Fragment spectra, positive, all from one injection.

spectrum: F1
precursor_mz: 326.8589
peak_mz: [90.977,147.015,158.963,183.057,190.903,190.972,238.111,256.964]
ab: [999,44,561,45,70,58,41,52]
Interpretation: Likely inorganic or metal-containing ion. Estimated probability 0.80. tR 9.8 min.

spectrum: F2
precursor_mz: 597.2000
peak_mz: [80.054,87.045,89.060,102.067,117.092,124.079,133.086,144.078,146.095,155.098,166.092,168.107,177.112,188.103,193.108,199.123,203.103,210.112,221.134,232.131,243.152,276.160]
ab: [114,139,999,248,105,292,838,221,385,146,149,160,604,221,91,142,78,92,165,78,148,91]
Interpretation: Small ions: 89.060 C4H9O2+, 87.045 C4H7O2+. Commonly read as 89.060 (polyethylene glycol unit), though other structures fit. tR 4.3 min.

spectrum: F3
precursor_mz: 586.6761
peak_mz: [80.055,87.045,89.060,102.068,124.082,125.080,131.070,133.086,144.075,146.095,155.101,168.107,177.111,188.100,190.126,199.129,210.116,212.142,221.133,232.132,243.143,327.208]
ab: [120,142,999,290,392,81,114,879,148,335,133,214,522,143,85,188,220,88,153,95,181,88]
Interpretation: Small ions: 89.060 C4H9O2+, 87.045 C4H7O2+. Commonly read as 89.060 (polyethylene glycol unit), though other structures fit. tR 4.3 min.

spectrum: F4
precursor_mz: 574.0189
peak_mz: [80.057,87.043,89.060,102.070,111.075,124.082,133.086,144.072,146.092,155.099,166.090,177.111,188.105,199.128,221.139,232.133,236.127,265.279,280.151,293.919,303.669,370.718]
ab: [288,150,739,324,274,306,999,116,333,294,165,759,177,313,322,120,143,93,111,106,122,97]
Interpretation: Small ions: 89.060 C4H9O2+, 87.043 C4H7O2+. Commonly read as 89.060 (polyethylene glycol unit), though other structures fit. tR 4.3 min.

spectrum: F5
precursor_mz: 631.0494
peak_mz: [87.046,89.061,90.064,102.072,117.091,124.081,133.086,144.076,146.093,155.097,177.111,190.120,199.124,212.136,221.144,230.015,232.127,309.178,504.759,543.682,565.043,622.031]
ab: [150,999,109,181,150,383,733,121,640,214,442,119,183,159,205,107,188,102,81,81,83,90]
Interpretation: Small ions: 144.076 C5H10N3O2+, 89.061 C4H9O2+. Commonly read as 89.061 (polyethylene glycol unit), though other structures fit. tR 4.4 min.

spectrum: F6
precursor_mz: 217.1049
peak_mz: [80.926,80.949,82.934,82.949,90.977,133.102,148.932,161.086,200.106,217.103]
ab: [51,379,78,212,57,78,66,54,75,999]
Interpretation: Likely inorganic or metal-containing ion. Estimated probability 0.80. tR 10.5 min.

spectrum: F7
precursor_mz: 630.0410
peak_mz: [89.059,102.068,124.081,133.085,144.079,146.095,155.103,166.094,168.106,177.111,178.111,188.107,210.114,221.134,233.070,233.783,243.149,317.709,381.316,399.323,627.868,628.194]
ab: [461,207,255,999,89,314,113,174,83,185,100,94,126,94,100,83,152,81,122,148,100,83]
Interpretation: Small ions: 89.059 C4H9O2+. Commonly read as 89.059 (polyethylene glycol unit), though other structures fit. tR 4.3 min.

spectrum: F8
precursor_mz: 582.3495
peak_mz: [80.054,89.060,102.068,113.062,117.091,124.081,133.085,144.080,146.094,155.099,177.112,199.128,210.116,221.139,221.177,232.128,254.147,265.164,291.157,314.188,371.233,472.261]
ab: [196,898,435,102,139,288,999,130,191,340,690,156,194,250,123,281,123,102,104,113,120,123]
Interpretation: Ion formula probably C27H52NO12+. Estimated probability 0.57. tR 4.3 min.
Fragment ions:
89.060 C4H9O2+
117.091 C6H13O2+
133.085 C6H13O3+
144.080 C10H10N+
177.112 C8H17O4+
221.139 C10H21O5+
265.164 C12H25O6+

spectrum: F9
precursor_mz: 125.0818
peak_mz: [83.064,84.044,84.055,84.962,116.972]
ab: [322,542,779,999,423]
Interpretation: Ion formula probably C5H9N4+. A better scan would help confirm this. tR 6.9 min.

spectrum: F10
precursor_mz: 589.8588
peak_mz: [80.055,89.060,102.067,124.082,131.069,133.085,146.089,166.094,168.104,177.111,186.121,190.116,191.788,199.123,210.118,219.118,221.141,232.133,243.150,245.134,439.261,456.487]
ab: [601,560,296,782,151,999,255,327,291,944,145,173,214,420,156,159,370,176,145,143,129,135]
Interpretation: Small ions: 89.060 C4H9O2+. Commonly read as 89.060 (polyethylene glycol unit), though other structures fit. tR 4.3 min.

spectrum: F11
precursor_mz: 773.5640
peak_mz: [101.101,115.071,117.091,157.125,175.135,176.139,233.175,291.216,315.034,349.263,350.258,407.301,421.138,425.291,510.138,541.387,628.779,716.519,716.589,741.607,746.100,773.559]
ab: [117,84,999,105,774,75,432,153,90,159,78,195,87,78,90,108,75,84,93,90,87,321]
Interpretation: C39H81O14+; most likely C39H80O14 as [M+H]+. No structure assigned. Estimated probability 0.73. tR 5.7 min.
Candidates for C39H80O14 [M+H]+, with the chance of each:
CC(O)COC(C)COC(C)COC(C)COC(C)COC(C)COC(C)COC(C)COC(C)COC(C)COC(C)COC(C)COC(C)CO (39%)
not listed (61%)
Fragment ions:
117.091 C6H13O2+
233.175 C12H25O4+
291.216 C15H31O5+
407.301 C21H43O7+
425.291 C24H41O6+
773.559 C39H81O14+ (precursor)

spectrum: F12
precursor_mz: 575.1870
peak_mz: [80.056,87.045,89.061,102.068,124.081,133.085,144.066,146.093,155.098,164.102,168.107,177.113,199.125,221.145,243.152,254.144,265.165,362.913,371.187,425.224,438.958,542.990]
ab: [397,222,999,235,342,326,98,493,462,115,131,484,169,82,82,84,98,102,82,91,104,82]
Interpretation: Small ions: 89.061 C4H9O2+, 87.045 C4H7O2+. Commonly read as 89.061 (polyethylene glycol unit), though other structures fit. tR 4.3 min.

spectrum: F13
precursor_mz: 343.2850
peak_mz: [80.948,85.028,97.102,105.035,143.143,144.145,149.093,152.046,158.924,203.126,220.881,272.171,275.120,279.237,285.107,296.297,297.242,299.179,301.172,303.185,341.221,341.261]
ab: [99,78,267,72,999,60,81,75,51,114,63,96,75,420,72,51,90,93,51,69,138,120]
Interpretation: Ion formula probably C20H39O4+. Estimated probability 0.53. tR 6.4 min.
Candidates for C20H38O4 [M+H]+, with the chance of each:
18-ethoxy-18-oxooctadecanoic acid, CCOC(=O)CCCCCCCCCCCCCCCCC(=O)O (10%)
Diethyl hexadecanedioate, CCOC(=O)CCCCCCCCCCCCCCC(=O)OCC (3%)
not listed (87%)
Fragment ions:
85.028 C4H5O2+
97.102 C7H13+
143.143 C9H19O+
203.126 C10H19O4+ (C10H20 lost)
297.242 C18H33O3+ (C2H6O lost)

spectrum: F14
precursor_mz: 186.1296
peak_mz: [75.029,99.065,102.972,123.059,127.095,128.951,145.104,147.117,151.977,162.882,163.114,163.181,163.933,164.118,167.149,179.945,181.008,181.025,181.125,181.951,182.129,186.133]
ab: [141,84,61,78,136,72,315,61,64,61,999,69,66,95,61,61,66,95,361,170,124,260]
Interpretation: Unassigned. tR 3.8 min.

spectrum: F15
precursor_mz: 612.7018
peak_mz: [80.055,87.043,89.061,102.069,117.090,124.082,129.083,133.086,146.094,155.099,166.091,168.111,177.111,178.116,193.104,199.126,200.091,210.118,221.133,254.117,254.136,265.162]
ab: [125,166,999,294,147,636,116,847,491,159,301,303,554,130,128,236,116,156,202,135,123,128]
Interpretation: Small ions: 89.061 C4H9O2+. Commonly read as 89.061 (polyethylene glycol unit), though other structures fit. tR 4.3 min.

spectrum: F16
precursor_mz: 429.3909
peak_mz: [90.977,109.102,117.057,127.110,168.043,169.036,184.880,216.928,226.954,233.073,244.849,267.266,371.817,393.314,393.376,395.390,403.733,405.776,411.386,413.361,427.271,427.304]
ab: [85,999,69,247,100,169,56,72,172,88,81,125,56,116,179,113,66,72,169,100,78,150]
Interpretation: Ion formula probably C26H53O4+. Another ion of the same compound would help confirm this. Estimated probability 0.74. tR 8.3 min.
Fragment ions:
109.102 C8H13+
267.266 C18H35O+ (C8H18O3 lost)
393.376 C26H49O2+ (2 H2O lost)
411.386 C26H51O3+ (H2O lost)
413.361 C25H49O4+ (CH4 lost)

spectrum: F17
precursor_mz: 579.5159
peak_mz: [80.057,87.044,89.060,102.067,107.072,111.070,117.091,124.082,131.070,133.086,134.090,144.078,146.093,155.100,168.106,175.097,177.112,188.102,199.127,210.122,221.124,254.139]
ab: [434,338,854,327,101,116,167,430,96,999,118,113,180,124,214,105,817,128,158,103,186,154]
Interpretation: Small ions: 89.060 C4H9O2+, 87.044 C4H7O2+. Commonly read as 89.060 (polyethylene glycol unit), though other structures fit. tR 4.3 min.

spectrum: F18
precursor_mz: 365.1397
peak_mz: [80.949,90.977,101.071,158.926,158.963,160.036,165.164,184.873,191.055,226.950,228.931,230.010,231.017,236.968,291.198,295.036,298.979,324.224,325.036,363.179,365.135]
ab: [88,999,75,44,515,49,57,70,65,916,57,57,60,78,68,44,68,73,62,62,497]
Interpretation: Small ions: 165.164 C12H21+, 101.071 C4H9N2O+. tR 10.3 min.

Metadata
Species: Homo sapiens
MS platform: impact
Method: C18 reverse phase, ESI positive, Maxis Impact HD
Extract: ethanol-water (9:1)
Time: day 18
Material: feces
Clinical group: healthy
Data set: Malawi Legume Study
Accession: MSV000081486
